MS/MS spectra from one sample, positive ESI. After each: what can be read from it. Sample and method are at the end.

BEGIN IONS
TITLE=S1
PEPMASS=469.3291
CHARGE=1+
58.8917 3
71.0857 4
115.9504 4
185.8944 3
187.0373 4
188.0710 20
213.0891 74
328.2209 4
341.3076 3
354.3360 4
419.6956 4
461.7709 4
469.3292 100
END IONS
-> Ion formula probably C28H46NaO4+. Observed at 8.1 min.
Peak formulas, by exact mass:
- 71.0857: C5H11+
- 187.0373: C9H8NaO3+
- 213.0891: C12H14NaO2+
- 469.3292: precursor

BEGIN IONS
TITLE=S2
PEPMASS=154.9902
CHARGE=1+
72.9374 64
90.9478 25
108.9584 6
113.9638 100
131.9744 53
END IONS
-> Reads as inorganic or metal-containing ion. Observed at 8.2 min.

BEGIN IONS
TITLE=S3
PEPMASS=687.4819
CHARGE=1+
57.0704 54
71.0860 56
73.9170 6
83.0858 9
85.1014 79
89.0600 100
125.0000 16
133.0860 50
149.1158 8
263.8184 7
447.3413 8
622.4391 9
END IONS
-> Tentative formulas, best first: C33H73N2O8P2+ (87% of fragment height). Fragments with one fitting formula: 133.0860 C6H13O3+, 89.0600 C4H9O2+, 85.1014 C6H13+, 83.0858 C6H11+, 71.0860 C5H11+, 57.0704 C4H9+. Commonly read as 133.0860 (polyethylene glycol unit), 89.0600 (polyethylene glycol unit), though other structures fit. Observed at 8.1 min.

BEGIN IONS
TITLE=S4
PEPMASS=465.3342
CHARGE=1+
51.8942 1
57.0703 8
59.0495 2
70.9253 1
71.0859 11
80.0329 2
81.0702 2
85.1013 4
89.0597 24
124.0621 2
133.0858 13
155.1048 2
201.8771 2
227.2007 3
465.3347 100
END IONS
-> Fragments with one fitting formula: 89.0597 C4H9O2+, 85.1013 C6H13+, 81.0702 C6H9+, 71.0859 C5H11+, 59.0495 C3H7O+, 57.0703 C4H9+. Commonly read as 89.0597 (polyethylene glycol unit), though other structures fit. Observed at 7.7 min.

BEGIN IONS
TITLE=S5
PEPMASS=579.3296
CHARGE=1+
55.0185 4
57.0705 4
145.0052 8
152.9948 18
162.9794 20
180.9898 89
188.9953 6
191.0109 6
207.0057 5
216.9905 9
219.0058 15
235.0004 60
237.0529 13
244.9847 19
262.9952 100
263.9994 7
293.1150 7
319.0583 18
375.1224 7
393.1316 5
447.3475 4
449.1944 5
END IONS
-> Likely formula C28H51O10P ([M+H]+, ion C28H52O10P+). Observed at 8.1 min.
Peak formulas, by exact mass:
- 55.0185: C3H3O+
- 57.0705: C4H9+
- 145.0052: C5H6O3P+
- 152.9948: C3H6O5P+
- 162.9794: C4H4O5P+
- 180.9898: C4H6O6P+
- 188.9953: C6H6O5P+
- 191.0109: C6H8O5P+
- 207.0057: C6H8O6P+
- 216.9905: C7H6O6P+
- 219.0058: C7H8O6P+
- 235.0004: C7H8O7P+
- 237.0529: C8H14O6P+
- 244.9847: C8H6O7P+
- 262.9952: C8H8O8P+
- 293.1150: C12H22O6P+
- 393.1316: C16H26O9P+ loss of C12H26O
- 449.1944: C20H34O9P+ loss of C8H18O
Structure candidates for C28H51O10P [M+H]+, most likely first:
- CCCCOC(=O)CC(C(=O)OCCCC)P(=O)(OCCCC)C(CC(=O)OCCCC)C(=O)OCCCC (in silico): 0.18
- other: 0.82

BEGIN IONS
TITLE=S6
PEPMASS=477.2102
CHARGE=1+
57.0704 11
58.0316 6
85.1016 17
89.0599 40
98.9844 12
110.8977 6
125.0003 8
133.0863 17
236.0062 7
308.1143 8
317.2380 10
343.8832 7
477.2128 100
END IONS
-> Fragments with one fitting formula: 133.0863 C6H13O3+, 89.0599 C4H9O2+, 85.1016 C6H13+, 57.0704 C4H9+. Commonly read as 133.0863 (polyethylene glycol unit), 89.0599 (polyethylene glycol unit), though other structures fit. Observed at 7.9 min.

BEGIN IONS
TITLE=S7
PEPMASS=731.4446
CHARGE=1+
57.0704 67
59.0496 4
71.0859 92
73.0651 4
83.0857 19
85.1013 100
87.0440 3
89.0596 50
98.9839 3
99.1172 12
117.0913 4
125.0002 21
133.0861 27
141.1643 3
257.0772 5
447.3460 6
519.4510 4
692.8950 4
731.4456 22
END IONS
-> Fragments with one fitting formula: 133.0861 C6H13O3+, 99.1172 C7H15+, 89.0596 C4H9O2+, 85.1013 C6H13+, 83.0857 C6H11+, 71.0859 C5H11+, 57.0704 C4H9+. Commonly read as 133.0861 (polyethylene glycol unit), 89.0596 (polyethylene glycol unit), though other structures fit. Observed at 8.3 min.

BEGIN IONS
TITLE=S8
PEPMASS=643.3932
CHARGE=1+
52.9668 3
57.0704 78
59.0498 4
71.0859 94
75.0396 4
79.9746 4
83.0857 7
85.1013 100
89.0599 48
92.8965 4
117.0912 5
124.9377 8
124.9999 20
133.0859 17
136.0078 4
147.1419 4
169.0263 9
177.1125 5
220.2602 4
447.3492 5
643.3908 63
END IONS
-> Fragments with one fitting formula: 133.0859 C6H13O3+, 89.0599 C4H9O2+, 85.1013 C6H13+, 83.0857 C6H11+, 71.0859 C5H11+, 57.0704 C4H9+. Commonly read as 133.0859 (polyethylene glycol unit), 89.0599 (polyethylene glycol unit), though other structures fit. Observed at 8.3 min.

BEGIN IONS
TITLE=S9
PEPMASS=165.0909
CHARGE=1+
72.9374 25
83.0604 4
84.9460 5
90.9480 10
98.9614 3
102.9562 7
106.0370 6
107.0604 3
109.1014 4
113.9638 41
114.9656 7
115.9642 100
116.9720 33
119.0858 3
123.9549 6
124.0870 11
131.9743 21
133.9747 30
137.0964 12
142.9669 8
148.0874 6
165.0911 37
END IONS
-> Ion formula probably C10H13O2+. Much of the strong signal is not assigned to this ion. Observed at 8.1 min.

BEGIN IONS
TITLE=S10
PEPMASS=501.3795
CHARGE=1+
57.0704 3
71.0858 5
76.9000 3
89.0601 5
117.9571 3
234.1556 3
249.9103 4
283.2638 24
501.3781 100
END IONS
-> Tentative formulas, best first: C28H53O7+ (60% of fragment height). Fragments with one fitting formula: 89.0601 C4H9O2+, 71.0858 C5H11+, 57.0704 C4H9+. Commonly read as 89.0601 (polyethylene glycol unit), though other structures fit. Observed at 7.9 min.

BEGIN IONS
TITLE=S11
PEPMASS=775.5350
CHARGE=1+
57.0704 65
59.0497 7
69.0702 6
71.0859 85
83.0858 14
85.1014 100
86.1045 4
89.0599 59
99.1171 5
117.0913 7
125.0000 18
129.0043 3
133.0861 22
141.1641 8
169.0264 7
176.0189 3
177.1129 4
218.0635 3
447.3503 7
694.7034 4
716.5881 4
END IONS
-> Fragments with one fitting formula: 141.1641 C10H21+, 133.0861 C6H13O3+, 117.0913 C6H13O2+, 99.1171 C7H15+, 89.0599 C4H9O2+, 85.1014 C6H13+, 83.0858 C6H11+, 71.0859 C5H11+, 69.0702 C5H9+, 59.0497 C3H7O+, 57.0704 C4H9+. Commonly read as 133.0861 (polyethylene glycol unit), 89.0599 (polyethylene glycol unit), though other structures fit. Observed at 8.3 min.

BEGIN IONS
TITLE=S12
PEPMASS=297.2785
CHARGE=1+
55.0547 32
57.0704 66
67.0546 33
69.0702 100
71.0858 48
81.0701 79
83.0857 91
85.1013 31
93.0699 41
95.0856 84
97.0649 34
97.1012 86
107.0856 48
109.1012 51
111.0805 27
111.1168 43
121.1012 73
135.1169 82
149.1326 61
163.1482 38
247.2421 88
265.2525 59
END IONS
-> Tentatively the lipid FA 18:1 methyl ester (C19H36O2, [M+H]+). Observed at 8.0 min.
Peak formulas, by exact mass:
- 55.0547: C4H7+
- 57.0704: C4H9+
- 67.0546: C5H7+
- 69.0702: C5H9+
- 71.0858: C5H11+
- 81.0701: C6H9+
- 83.0857: C6H11+
- 85.1013: C6H13+
- 93.0699: C7H9+
- 95.0856: C7H11+
- 97.0649: C6H9O+
- 97.1012: C7H13+
- 107.0856: C8H11+ loss of C11H26O2
- 109.1012: C8H13+ loss of C11H24O2
- 111.0805: C7H11O+ loss of C12H26O
- 111.1168: C8H15+ loss of C11H22O2
- 121.1012: C9H13+ loss of C10H24O2
- 135.1169: C10H15+ loss of C9H22O2
- 149.1326: C11H17+ loss of C8H20O2
- 163.1482: C12H19+ loss of C7H18O2
- 247.2421: C18H31+ loss of CH6O2
- 265.2525: C18H33O+ loss of CH4O

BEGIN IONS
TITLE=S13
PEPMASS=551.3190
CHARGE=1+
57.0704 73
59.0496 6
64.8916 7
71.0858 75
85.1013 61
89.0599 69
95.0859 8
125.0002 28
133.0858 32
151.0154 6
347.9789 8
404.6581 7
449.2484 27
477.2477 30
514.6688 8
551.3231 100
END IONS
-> Tentative formulas, best first: C28H48NaO9+ (78% of fragment height). Fragments with one fitting formula: 95.0859 C7H11+, 89.0599 C4H9O2+, 85.1013 C6H13+, 71.0858 C5H11+, 59.0496 C3H7O+, 57.0704 C4H9+. Commonly read as 89.0599 (polyethylene glycol unit), though other structures fit. Observed at 8.3 min.

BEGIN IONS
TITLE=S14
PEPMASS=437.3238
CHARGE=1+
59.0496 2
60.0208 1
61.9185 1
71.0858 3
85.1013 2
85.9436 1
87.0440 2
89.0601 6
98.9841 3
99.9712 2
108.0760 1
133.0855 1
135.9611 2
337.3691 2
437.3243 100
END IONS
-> Fragments with one fitting formula: 89.0601 C4H9O2+, 87.0440 C4H7O2+, 85.1013 C6H13+, 71.0858 C5H11+, 59.0496 C3H7O+. Commonly read as 89.0601 (polyethylene glycol unit), though other structures fit. Observed at 7.8 min.

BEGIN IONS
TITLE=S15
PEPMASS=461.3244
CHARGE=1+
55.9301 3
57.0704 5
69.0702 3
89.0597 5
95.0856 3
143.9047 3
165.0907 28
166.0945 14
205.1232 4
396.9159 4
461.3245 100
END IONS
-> Fragments with one fitting formula: 95.0856 C7H11+, 89.0597 C4H9O2+, 69.0702 C5H9+, 57.0704 C4H9+. Commonly read as 89.0597 (polyethylene glycol unit), though other structures fit. Observed at 7.9 min.

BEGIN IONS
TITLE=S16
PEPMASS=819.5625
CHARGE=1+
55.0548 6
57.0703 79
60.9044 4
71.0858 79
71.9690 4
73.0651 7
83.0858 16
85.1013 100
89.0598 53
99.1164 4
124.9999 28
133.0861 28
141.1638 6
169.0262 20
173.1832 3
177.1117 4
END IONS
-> Fragments with one fitting formula: 141.1638 C10H21+, 133.0861 C6H13O3+, 89.0598 C4H9O2+, 85.1013 C6H13+, 83.0858 C6H11+, 73.0651 C4H9O+, 71.0858 C5H11+, 57.0703 C4H9+, 55.0548 C4H7+. Commonly read as 133.0861 (polyethylene glycol unit), 89.0598 (polyethylene glycol unit), though other structures fit. Observed at 8.3 min.

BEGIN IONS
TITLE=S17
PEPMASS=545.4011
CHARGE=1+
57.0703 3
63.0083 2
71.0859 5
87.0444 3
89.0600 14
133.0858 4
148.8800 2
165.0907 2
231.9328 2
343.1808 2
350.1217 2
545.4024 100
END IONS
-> Likely formula C28H58O8 ([M+Na]+, ion C28H58NaO8+). This ion alone may not settle the call. Observed at 7.9 min.
Peak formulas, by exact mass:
- 57.0703: C4H9+
- 63.0083: CH3O3+
- 71.0859: C5H11+
- 87.0444: C4H7O2+
- 165.0907: C10H13O2+
- 545.4024: precursor

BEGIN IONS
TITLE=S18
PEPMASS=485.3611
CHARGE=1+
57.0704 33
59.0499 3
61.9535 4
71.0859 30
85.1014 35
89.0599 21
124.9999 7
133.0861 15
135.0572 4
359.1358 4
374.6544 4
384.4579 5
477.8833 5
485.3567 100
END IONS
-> Fragments with one fitting formula: 133.0861 C6H13O3+, 89.0599 C4H9O2+, 85.1014 C6H13+, 71.0859 C5H11+, 59.0499 C3H7O+, 57.0704 C4H9+. Commonly read as 133.0861 (polyethylene glycol unit), 89.0599 (polyethylene glycol unit), though other structures fit. Observed at 8.1 min.

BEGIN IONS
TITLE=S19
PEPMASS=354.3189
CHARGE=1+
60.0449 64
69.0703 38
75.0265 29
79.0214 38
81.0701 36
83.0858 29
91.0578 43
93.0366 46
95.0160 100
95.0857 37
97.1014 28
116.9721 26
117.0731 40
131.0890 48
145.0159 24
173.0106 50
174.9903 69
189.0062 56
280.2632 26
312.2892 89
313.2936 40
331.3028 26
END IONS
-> Fragments with one fitting formula: 97.1014 C7H13+, 95.0857 C7H11+, 83.0858 C6H11+, 81.0701 C6H9+, 69.0703 C5H9+, 60.0449 C2H6NO+. Observed at 8.3 min.

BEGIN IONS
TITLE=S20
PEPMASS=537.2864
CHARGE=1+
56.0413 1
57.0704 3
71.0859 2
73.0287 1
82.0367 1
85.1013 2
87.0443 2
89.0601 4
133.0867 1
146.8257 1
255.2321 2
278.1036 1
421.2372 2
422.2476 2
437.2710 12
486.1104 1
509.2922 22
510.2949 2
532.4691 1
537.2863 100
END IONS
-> Tentative formulas, best first: C32H41O7+ (74% of fragment height). Precursor loses CO to 509.2922. Fragments with one fitting formula: 133.0867 C6H13O3+, 89.0601 C4H9O2+, 87.0443 C4H7O2+, 85.1013 C6H13+, 73.0287 C3H5O2+, 71.0859 C5H11+, 57.0704 C4H9+. Commonly read as 89.0601 (polyethylene glycol unit), though other structures fit. Observed at 7.8 min.

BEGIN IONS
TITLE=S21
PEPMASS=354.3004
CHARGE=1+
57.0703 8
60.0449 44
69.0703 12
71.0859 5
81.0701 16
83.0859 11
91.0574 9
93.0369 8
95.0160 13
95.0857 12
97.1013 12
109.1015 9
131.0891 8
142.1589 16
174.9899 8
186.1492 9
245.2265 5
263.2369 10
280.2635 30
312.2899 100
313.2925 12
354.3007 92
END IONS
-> Likely formula C21H39NO3 ([M+H]+, ion C21H40NO3+). Likely class: Fatty Acyls. Observed at 8.3 min.
Peak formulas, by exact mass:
- 57.0703: C4H9+
- 60.0449: C2H6NO+
- 69.0703: C5H9+
- 71.0859: C5H11+
- 81.0701: C6H9+
- 83.0859: C6H11+
- 95.0857: C7H11+
- 97.1013: C7H13+
- 109.1015: C8H13+
- 142.1589: C9H20N+
- 186.1492: C10H20NO2+ loss of C11H20O
- 245.2265: C18H29+ loss of C3H11NO3
- 263.2369: C18H31O+ loss of C3H9NO2
- 280.2635: C18H34NO+ loss of C3H6O2
- 312.2899: C19H38NO2+ loss of C2H2O
- 354.3007: precursor
Structure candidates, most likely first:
- methyl 10-acetamido-9-hydroxyoctadecanoate, CCCCCCCCC(NC(C)=O)C(O)CCCCCCCC(=O)OC as [M+H-H2O]+: 0.18
- CCCCCCCCC1N=C(C)OC1CCCCCCCC(=O)OC as [M+H]+: 0.08
- methyl 8-[(2S,3R)-1-acetyl-3-octylaziridin-2-yl]octanoate, CCCCCCCCC1C(CCCCCCCC(=O)OC)N1C(C)=O as [M+H]+: 0.07
- CCCCCCCCC1OC(C)=NC1CCCCCCCC(=O)OC as [M+H]+: 0.06
- other: 0.61

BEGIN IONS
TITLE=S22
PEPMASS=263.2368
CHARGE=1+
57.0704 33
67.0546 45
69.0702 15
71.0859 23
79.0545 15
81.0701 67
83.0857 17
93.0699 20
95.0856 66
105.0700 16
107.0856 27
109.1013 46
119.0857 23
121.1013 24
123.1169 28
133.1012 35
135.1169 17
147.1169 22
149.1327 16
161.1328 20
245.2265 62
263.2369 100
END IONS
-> The ion is C18H31O+. Likely class: Fatty Acyls. Observed at 8.2 min.
Peak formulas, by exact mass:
- 57.0704: C4H9+
- 67.0546: C5H7+ loss of C13H24O
- 69.0702: C5H9+ loss of C13H22O
- 71.0859: C5H11+ loss of C13H20O
- 79.0545: C6H7+ loss of C12H24O
- 81.0701: C6H9+ loss of C12H22O
- 83.0857: C6H11+ loss of C12H20O
- 93.0699: C7H9+ loss of C11H22O
- 95.0856: C7H11+ loss of C11H20O
- 105.0700: C8H9+ loss of C10H22O
- 107.0856: C8H11+ loss of C10H20O
- 109.1013: C8H13+ loss of C10H18O
- 119.0857: C9H11+ loss of C9H20O
- 121.1013: C9H13+ loss of C9H18O
- 123.1169: C9H15+ loss of C9H16O
- 133.1012: C10H13+ loss of C8H18O
- 135.1169: C10H15+ loss of C8H16O
- 147.1169: C11H15+ loss of C7H16O
- 149.1327: C11H17+ loss of C7H14O
- 161.1328: C12H17+ loss of C6H14O
- 245.2265: C18H29+ loss of H2O
- 263.2369: precursor

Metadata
Sample origin: Homo sapiens
Acquired on: Q Exactive
Swab type: S2
Extract: 100% water
Material: feces
Method: C18 RP-UHPLC Q Exactive positive
Data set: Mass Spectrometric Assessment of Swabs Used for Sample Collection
